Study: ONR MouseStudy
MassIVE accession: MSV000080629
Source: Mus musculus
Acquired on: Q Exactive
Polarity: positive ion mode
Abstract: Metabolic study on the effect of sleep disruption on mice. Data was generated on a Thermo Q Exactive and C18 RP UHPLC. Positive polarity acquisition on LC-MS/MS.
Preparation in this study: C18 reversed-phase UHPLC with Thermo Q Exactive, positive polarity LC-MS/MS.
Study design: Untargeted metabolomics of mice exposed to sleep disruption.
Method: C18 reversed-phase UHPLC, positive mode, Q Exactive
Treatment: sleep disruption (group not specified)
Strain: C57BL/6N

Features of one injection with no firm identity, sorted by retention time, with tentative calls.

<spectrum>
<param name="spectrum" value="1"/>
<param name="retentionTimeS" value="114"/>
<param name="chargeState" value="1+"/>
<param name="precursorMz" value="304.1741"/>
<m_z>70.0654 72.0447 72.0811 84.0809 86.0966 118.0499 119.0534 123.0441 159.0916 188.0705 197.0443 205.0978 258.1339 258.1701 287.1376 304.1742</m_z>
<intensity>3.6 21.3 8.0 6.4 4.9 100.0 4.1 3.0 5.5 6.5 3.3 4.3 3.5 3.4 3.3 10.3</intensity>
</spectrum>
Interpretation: Best ion formula, uncertain: C14H26NO6+.
Annotated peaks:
  304.1742 C14H26NO6+ (precursor)
  188.0705 C11H10NO2+
  118.0499 C4H8NO3+
  86.0966 C5H12N+
  84.0809 C5H10N+
  72.0811 C4H10N+
  72.0447 C3H6NO+
Candidates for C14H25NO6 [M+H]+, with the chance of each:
  CC(C)(C)OC(=O)CN(CC(=O)O)CC(=O)OC(C)(C)C 23%
  not listed 77%

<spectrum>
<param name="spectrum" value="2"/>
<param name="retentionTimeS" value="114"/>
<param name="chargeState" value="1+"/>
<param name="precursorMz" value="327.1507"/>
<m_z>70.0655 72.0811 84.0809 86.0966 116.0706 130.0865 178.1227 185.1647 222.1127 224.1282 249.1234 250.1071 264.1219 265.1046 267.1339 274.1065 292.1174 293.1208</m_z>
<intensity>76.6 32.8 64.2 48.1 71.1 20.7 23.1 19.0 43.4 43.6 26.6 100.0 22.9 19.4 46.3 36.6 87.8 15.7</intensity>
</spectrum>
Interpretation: By mass alone: 130.0865 C6H12NO2+, 116.0706 C5H10NO2+, 86.0966 C5H12N+, 84.0809 C5H10N+, 72.0811 C4H10N+, 70.0655 C4H8N+. Formula: undetermined. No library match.

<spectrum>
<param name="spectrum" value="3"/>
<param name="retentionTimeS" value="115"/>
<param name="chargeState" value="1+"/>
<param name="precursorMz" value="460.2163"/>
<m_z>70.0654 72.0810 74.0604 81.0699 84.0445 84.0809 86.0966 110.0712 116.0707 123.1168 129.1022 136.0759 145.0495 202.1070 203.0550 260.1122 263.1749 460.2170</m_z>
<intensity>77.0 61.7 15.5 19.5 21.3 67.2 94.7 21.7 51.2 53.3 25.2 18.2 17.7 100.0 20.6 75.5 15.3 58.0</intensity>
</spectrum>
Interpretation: Best ion formula, uncertain: C21H34NO10+.
Annotated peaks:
  460.2170 C21H34NO10+ (precursor)
  260.1122 C11H18NO6+
  203.0550 C8H11O6+
  202.1070 C9H16NO4+
  145.0495 C6H9O4+
  136.0759 C8H10NO+
  123.1168 C9H15+
  116.0707 C5H10NO2+
  86.0966 C5H12N+
  84.0809 C5H10N+
  84.0445 C4H6NO+
  81.0699 C6H9+
  74.0604 C3H8NO+
  72.0810 C4H10N+
  70.0654 C4H8N+

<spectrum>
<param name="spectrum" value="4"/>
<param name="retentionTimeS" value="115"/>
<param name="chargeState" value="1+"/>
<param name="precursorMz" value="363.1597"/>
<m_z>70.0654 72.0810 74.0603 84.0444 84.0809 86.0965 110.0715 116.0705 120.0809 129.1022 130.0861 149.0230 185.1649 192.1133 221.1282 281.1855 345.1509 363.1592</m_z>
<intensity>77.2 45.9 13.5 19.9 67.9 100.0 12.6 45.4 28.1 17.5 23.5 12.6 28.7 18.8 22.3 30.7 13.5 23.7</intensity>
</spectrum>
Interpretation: By mass alone: 129.1022 C6H13N2O+, 120.0809 C8H10N+, 116.0705 C5H10NO2+, 86.0965 C5H12N+, 84.0809 C5H10N+, 84.0444 C4H6NO+, 74.0603 C3H8NO+, 72.0810 C4H10N+, 70.0654 C4H8N+. Candidate ion formulas, none certain: C16H23N6O2S+ 0.39. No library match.

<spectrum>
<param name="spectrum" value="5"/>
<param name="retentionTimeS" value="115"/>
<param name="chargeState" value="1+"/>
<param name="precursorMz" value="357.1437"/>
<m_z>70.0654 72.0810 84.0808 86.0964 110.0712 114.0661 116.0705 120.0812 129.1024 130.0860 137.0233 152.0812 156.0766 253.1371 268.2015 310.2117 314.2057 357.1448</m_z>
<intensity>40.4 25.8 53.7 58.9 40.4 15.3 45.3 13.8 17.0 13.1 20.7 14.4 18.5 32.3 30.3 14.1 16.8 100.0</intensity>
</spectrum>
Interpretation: Best ion formula, uncertain: C19H21N2O5+. This spectrum alone may not be enough to confirm it.
Annotated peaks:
  357.1448 C19H21N2O5+ (precursor)
  137.0233 C7H5O3+
  130.0860 C6H12NO2+
  129.1024 C6H13N2O+
  120.0812 C8H10N+
  116.0705 C5H10NO2+
  86.0964 C5H12N+
  84.0808 C5H10N+
  72.0810 C4H10N+
  70.0654 C4H8N+
Candidates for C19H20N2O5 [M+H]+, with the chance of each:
  COc1cc(CNC(Cc2c[nH]c3ccc(O)cc23)C(=O)O)ccc1O 30%
  not listed 70%

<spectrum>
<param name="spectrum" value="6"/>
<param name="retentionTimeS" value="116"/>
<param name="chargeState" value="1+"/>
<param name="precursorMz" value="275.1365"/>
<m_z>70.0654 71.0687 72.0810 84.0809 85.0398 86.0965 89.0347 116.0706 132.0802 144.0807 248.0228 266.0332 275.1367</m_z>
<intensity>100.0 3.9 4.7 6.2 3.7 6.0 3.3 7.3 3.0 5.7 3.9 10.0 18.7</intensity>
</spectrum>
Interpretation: By mass alone: 116.0706 C5H10NO2+, 86.0965 C5H12N+, 84.0809 C5H10N+, 70.0654 C4H8N+. Formula: undetermined. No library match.

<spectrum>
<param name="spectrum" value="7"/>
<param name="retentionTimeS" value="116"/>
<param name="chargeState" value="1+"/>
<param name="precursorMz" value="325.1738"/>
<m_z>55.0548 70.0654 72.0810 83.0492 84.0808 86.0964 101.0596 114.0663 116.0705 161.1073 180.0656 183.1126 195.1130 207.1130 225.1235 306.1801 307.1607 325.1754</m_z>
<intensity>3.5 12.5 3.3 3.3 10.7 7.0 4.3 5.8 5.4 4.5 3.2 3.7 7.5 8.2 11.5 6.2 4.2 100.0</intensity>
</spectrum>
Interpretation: Best ion formula, uncertain: C16H25N2O5+. This scan alone may not settle the call.
Annotated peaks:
  325.1754 C16H25N2O5+ (precursor)
  225.1235 C11H17N2O3+
  207.1130 C11H15N2O2+
  195.1130 C10H15N2O2+
  183.1126 C9H15N2O2+
  180.0656 C9H10NO3+
  161.1073 C10H13N2+
  116.0705 C5H10NO2+
  101.0596 C5H9O2+
  86.0964 C5H12N+
  84.0808 C5H10N+
  83.0492 C5H7O+
  72.0810 C4H10N+
  70.0654 C4H8N+
  55.0548 C4H7+

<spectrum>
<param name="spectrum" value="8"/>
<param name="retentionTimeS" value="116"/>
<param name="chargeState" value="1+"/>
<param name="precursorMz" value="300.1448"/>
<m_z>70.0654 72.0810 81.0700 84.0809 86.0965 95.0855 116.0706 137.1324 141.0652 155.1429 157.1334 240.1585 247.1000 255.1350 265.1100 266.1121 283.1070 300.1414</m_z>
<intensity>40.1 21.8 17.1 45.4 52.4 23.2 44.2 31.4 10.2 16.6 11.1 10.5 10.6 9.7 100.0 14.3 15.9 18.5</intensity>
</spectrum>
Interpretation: Best ion formula, uncertain: C14H22NO6+. Another ion of the same compound would help confirm this.
Annotated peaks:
  300.1414 C14H22NO6+ (precursor)
  155.1429 C10H19O+
  137.1324 C10H17+
  116.0706 C5H10NO2+
  95.0855 C7H11+
  86.0965 C5H12N+
  84.0809 C5H10N+
  81.0700 C6H9+
  72.0810 C4H10N+
  70.0654 C4H8N+

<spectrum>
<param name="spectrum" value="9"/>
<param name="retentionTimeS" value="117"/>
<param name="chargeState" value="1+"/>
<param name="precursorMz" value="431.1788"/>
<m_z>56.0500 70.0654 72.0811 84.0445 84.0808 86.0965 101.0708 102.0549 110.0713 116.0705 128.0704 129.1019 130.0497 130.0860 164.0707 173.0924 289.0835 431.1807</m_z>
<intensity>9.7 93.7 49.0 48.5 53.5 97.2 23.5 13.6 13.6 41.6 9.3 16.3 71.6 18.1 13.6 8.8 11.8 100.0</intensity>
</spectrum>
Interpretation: By mass alone: 130.0497 C5H8NO3+, 116.0705 C5H10NO2+, 110.0713 C5H8N3+, 102.0549 C4H8NO2+, 101.0708 C4H9N2O+, 86.0965 C5H12N+, 84.0808 C5H10N+, 84.0445 C4H6NO+, 72.0811 C4H10N+, 70.0654 C4H8N+, 56.0500 C3H6N+. Formula: undetermined. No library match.

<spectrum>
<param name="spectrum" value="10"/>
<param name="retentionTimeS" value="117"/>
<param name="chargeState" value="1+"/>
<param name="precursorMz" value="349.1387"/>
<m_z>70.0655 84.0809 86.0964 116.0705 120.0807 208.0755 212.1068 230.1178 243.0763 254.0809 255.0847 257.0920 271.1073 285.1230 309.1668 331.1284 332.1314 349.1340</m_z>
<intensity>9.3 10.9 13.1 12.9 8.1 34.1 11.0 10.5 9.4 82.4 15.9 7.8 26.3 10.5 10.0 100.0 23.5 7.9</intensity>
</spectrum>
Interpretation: Neutral losses: H2O to 331.1284, CH2O2 + H2O to 285.1230. Candidate ion formulas, none certain: C17H21N2O6+ 0.88. If right, neutral C17H20N2O6, [M+H]+. Assuming C17H21N2O6+: fragments: 331.1284 C17H19N2O5+, 285.1230 C16H17N2O3+, 271.1073 C15H15N2O3+, 257.0920 C14H13N2O3+, 254.0809 C15H12NO3+, 243.0763 C13H11N2O3+, 230.1178 C14H16NO2+, 212.1068 C14H14NO+, 208.0755 C14H10NO+, 120.0807 C8H10N+, 116.0705 C5H10NO2+, 86.0964 C5H12N+, 84.0809 C5H10N+, 70.0655 C4H8N+. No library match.

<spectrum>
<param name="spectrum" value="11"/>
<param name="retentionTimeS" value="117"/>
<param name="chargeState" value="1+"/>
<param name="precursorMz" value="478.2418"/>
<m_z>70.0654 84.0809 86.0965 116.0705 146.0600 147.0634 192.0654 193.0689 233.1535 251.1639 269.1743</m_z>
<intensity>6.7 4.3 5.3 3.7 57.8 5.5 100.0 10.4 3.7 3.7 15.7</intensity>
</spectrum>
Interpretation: Best ion formula, uncertain: C25H36NO8+.
Annotated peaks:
  269.1743 C15H25O4+
  192.0654 C10H10NO3+
  146.0600 C9H8NO+
  86.0965 C5H12N+
  84.0809 C5H10N+
  70.0654 C4H8N+

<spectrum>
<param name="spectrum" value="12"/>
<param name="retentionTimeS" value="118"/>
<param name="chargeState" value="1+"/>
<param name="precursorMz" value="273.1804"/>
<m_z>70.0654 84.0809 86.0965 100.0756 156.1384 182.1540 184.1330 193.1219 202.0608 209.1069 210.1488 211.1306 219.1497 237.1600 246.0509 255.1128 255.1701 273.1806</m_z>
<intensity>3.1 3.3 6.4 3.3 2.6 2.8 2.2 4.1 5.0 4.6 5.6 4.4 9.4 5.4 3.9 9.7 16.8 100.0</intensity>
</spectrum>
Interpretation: Best ion formula, uncertain: C13H25N2O4+. This scan alone may not settle the call.
Annotated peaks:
  273.1806 C13H25N2O4+ (precursor)
  255.1701 C13H23N2O3+ (loss of H2O)
  237.1600 C13H21N2O2+ (loss of 2 H2O)
  219.1497 C13H19N2O+ (loss of 3 H2O)
  210.1488 C12H20NO2+ (loss of CH5NO2)
  193.1219 C12H17O2+ (loss of CH8N2O2)
  184.1330 C10H18NO2+ (loss of C3H7NO2)
  182.1540 C11H20NO+ (loss of C2H5NO3)
  156.1384 C9H18NO+
  100.0756 C5H10NO+
  86.0965 C5H12N+
  84.0809 C5H10N+
  70.0654 C4H8N+

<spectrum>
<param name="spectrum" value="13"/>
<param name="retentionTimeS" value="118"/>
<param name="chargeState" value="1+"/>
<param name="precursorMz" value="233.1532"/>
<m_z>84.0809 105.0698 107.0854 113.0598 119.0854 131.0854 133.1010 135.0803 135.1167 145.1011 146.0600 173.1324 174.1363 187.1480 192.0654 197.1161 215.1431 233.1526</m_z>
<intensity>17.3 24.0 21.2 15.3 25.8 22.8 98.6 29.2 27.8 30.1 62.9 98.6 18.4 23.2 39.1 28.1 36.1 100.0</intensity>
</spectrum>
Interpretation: Neutral losses: H2O to 215.1431, CH2O2 to 187.1480, C2H4O2 to 173.1324. By mass alone: 173.1324 C13H17+, 145.1011 C11H13+, 135.1167 C10H15+, 131.0854 C10H11+, 119.0854 C9H11+, 113.0598 C6H9O2+, 107.0854 C8H11+, 105.0698 C8H9+, 84.0809 C5H10N+. Formula: undetermined. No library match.

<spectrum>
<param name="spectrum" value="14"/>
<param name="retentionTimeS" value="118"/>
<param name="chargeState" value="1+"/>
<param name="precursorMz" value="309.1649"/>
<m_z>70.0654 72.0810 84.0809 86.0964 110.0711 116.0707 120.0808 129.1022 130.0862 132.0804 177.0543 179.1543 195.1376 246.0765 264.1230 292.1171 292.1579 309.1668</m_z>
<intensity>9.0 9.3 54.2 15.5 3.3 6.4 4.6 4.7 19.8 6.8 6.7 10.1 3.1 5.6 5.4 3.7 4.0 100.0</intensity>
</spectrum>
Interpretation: Best ion formula, uncertain: C12H25N2O7+. This spectrum alone may not be enough to confirm it.
Annotated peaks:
  309.1668 C12H25N2O7+ (precursor)
  179.1543 C11H19N2+
  177.0543 C10H9O3+
  132.0804 C9H10N+
  130.0862 C6H12NO2+
  129.1022 C6H13N2O+
  120.0808 C8H10N+
  116.0707 C5H10NO2+
  86.0964 C5H12N+
  84.0809 C5H10N+
  72.0810 C4H10N+
  70.0654 C4H8N+
Candidates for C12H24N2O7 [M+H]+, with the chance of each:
  fructosyl-lysine, NC(CCCCNCC(=O)C(O)C(O)C(O)CO)C(=O)O 35%
  not listed 65%

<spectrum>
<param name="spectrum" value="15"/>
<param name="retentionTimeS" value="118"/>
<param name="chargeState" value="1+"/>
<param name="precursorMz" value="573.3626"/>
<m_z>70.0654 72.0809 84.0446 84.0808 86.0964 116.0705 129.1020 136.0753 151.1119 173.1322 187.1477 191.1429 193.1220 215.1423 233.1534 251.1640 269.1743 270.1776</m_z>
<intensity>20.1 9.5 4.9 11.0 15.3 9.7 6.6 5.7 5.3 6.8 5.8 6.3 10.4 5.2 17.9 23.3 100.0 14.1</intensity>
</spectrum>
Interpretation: By mass alone: 173.1322 C13H17+, 151.1119 C10H15O+, 116.0705 C5H10NO2+, 86.0964 C5H12N+, 84.0808 C5H10N+, 72.0809 C4H10N+, 70.0654 C4H8N+. Formula: undetermined. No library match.

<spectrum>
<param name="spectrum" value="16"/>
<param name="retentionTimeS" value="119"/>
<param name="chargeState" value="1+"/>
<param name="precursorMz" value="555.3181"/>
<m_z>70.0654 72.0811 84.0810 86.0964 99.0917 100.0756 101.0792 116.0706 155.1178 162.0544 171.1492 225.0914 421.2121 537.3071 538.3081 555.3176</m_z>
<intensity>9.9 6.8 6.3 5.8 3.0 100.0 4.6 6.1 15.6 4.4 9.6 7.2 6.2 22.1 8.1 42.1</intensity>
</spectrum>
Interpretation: C30H43N4O6+; most likely C30H42N4O6 as [M+H]+. No structure assigned. This scan alone may not settle the call.
Annotated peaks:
  555.3176 C30H43N4O6+ (precursor)
  537.3071 C30H41N4O5+ (loss of H2O)
  421.2121 C25H29N2O4+
  225.0914 C15H13O2+
  171.1492 C9H19N2O+
  162.0544 C9H8NO2+
  155.1178 C8H15N2O+
  116.0706 C5H10NO2+
  100.0756 C5H10NO+
  86.0964 C5H12N+
  84.0810 C5H10N+
  72.0811 C4H10N+
  70.0654 C4H8N+

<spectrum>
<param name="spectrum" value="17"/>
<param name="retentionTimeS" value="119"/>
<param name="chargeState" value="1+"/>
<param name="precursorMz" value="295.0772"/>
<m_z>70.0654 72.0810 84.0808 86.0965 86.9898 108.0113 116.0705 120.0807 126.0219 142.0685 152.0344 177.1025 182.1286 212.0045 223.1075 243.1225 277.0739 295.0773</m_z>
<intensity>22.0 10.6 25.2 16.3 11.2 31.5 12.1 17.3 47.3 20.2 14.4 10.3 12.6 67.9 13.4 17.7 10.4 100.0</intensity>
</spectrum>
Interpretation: C10H19N2O4S2+; most likely C10H18N2O4S2 as [M+H]+. No structure assigned. This scan alone may not settle the call.
Annotated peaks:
  295.0773 C10H19N2O4S2+ (precursor)
  212.0045 C5H10NO4S2+ (loss of C5H9N)
  177.1025 C10H13N2O+
  152.0344 C7H6NO3+
  142.0685 C7H12NS+
  126.0219 C2H8NO3S+
  120.0807 C8H10N+
  116.0705 C5H10NO2+
  108.0113 C2H6NO2S+
  86.9898 C3H3OS+
  86.0965 C5H12N+
  84.0808 C5H10N+
  72.0810 C4H10N+
  70.0654 C4H8N+
Candidates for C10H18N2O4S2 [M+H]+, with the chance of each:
  CCC(C)C1=NC(C(=O)NCCS(=O)(=O)O)CS1 34%
  not listed 66%

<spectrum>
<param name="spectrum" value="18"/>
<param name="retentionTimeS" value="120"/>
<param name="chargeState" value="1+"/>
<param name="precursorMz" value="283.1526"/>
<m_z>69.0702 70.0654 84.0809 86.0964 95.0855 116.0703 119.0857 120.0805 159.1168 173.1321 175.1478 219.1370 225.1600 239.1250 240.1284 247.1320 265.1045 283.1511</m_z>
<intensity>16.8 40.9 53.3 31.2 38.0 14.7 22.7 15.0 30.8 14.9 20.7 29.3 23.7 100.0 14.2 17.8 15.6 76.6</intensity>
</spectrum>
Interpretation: Neutral losses: 2 H2O to 247.1320, CH2O2 + H2O to 219.1370. By mass alone: 173.1321 C13H17+, 159.1168 C12H15+, 120.0805 C8H10N+, 119.0857 C9H11+, 116.0703 C5H10NO2+, 95.0855 C7H11+, 86.0964 C5H12N+, 84.0809 C5H10N+, 70.0654 C4H8N+, 69.0702 C5H9+. Formula: undetermined. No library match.

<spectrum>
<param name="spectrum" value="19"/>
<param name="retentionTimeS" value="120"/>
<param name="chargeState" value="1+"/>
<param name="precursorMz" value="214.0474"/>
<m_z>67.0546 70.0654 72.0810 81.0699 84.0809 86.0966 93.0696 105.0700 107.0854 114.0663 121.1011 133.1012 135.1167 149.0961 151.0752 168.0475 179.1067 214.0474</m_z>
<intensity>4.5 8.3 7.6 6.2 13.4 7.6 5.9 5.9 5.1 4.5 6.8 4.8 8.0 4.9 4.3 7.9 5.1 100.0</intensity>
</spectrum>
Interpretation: Best ion formula, uncertain: C10H9NNaO3+.

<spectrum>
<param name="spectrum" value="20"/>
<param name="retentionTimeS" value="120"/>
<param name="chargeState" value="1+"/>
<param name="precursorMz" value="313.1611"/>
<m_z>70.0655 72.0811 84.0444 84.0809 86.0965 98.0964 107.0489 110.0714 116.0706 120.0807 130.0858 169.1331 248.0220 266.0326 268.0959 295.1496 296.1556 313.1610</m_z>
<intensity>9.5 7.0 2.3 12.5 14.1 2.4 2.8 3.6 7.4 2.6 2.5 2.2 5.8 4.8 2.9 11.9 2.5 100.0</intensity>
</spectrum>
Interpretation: Neutral losses: H2O to 295.1496. Candidate ion formulas, none certain: C11H25N2O8+ 0.74. If right, neutral C11H24N2O8, [M+H]+. Assuming C11H25N2O8+: peaks explained: 295.1496 C11H23N2O7+, 169.1331 C9H17N2O+, 130.0858 C6H12NO2+, 120.0807 C8H10N+, 116.0706 C5H10NO2+, 107.0489 C7H7O+, 98.0964 C6H12N+, 86.0965 C5H12N+, 84.0809 C5H10N+, 84.0444 C4H6NO+, 72.0811 C4H10N+, 70.0655 C4H8N+. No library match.

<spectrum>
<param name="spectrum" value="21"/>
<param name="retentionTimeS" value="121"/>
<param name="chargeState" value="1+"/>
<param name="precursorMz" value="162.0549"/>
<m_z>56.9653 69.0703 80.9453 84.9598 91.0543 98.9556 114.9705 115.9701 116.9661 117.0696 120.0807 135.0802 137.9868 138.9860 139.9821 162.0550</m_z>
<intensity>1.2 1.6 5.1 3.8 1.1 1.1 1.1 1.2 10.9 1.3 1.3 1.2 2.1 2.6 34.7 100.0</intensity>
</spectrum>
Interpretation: Probably not a sample metabolite as such: magnesium adduct ion, MgC3H12N3OS+.

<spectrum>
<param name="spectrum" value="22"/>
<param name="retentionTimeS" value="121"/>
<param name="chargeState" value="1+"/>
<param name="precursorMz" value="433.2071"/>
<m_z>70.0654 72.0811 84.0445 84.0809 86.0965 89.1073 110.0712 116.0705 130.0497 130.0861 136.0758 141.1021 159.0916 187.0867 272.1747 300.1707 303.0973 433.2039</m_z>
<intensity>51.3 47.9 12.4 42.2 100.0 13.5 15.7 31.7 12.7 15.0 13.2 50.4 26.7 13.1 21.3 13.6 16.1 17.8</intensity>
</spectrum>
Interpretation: [M+H]+ of C21H28N4O6; a weak lead is CCC(C)C(N)C(=O)NC(Cc1c[nH]c2ccccc12)C(=O)NC(CC(=O)O)C(=O)O or something close to it. Class: Polypeptides.
Annotated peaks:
  433.2039 C21H29N4O6+ (precursor)
  303.0973 C15H15N2O5+
  300.1707 C17H22N3O2+
  272.1747 C16H22N3O+
  187.0867 C11H11N2O+
  159.0916 C10H11N2+
  141.1021 C7H13N2O+
  136.0758 C8H10NO+
  130.0861 C6H12NO2+
  130.0497 C5H8NO3+
  116.0705 C5H10NO2+
  110.0712 C5H8N3+
  89.1073 C4H13N2+
  86.0965 C5H12N+
  84.0809 C5H10N+
  84.0445 C4H6NO+
  72.0811 C4H10N+
  70.0654 C4H8N+
Candidates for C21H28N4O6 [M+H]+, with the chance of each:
  CCC(C)C(N)C(=O)NC(Cc1c[nH]c2ccccc12)C(=O)NC(CC(=O)O)C(=O)O 34%
  CC(C)CC(N)C(=O)NC(Cc1c[nH]c2ccccc12)C(=O)NC(CC(=O)O)C(=O)O 17%
  not listed 49%

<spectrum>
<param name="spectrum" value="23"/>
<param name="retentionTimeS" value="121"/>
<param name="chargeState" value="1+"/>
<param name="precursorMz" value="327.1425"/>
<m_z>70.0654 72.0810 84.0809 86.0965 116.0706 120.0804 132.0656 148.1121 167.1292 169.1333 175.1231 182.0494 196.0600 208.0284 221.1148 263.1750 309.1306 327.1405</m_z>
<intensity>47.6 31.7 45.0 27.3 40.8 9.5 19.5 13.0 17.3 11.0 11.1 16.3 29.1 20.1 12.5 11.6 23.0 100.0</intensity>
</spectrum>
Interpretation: Candidate ion formulas, none certain: C10H24N4O6P+ 0.77. If right, neutral C10H23N4O6P, [M+H]+. Assuming C10H24N4O6P+: main product ions: 309.1306 C10H22N4O5P+, 169.1333 C9H17N2O+, 167.1292 C8H15N4+, 132.0656 C5H10NO3+, 120.0804 C8H10N+, 116.0706 C5H10NO2+, 86.0965 C5H12N+, 84.0809 C5H10N+, 72.0810 C4H10N+, 70.0654 C4H8N+. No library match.

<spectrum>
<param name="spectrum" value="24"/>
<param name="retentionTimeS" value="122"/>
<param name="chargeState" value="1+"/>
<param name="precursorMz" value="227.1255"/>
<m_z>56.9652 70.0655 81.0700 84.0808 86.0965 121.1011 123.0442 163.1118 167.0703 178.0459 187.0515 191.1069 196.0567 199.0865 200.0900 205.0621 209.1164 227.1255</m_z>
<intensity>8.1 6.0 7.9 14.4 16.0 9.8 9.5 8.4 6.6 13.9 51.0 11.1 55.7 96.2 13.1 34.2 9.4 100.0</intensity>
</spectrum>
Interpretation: By mass alone: 86.0965 C5H12N+, 84.0808 C5H10N+, 70.0655 C4H8N+. Formula: undetermined. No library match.

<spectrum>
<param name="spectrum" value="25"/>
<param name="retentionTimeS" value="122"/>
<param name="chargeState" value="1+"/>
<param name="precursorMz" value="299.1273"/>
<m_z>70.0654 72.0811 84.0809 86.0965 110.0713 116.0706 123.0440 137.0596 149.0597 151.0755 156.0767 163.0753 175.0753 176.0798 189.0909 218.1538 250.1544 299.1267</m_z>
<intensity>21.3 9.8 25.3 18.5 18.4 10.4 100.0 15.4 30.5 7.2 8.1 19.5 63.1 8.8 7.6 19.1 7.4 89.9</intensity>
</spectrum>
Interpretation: By mass alone: 156.0767 C6H10N3O2+, 116.0706 C5H10NO2+, 110.0713 C5H8N3+, 86.0965 C5H12N+, 84.0809 C5H10N+, 72.0811 C4H10N+, 70.0654 C4H8N+. Formula: undetermined. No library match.
